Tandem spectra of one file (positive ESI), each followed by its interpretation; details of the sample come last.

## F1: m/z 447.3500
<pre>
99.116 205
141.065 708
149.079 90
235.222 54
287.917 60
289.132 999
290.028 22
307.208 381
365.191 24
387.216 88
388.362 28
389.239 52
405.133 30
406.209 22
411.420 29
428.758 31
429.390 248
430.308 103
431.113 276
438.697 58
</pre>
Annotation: Fragments with one fitting formula: 141.065 C6H9N2O2+, 99.116 C7H15+. No formula scored well. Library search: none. Observed at 88.0 min.

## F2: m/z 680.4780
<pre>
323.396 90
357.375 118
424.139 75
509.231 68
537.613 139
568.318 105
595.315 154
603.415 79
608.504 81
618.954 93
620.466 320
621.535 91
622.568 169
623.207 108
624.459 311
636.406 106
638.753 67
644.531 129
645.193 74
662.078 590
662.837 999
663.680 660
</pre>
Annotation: Tentative composition C42H67NO4P+. This ion alone may not settle the call. Observed at 89.4 min.

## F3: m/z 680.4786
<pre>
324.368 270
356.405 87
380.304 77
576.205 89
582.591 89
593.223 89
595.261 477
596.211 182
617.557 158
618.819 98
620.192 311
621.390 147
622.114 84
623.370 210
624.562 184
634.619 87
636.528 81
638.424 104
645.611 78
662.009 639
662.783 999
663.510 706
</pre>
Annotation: Tentative composition C42H67NO4P+. This ion alone may not settle the call. Observed at 88.3 min.

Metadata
Organism or sample type: Homo sapiens
MS platform: LTQ Orbitrap Velos
Material: primary human airway epithelial cells
Treatment: mock infection
Time: 0 h
Method: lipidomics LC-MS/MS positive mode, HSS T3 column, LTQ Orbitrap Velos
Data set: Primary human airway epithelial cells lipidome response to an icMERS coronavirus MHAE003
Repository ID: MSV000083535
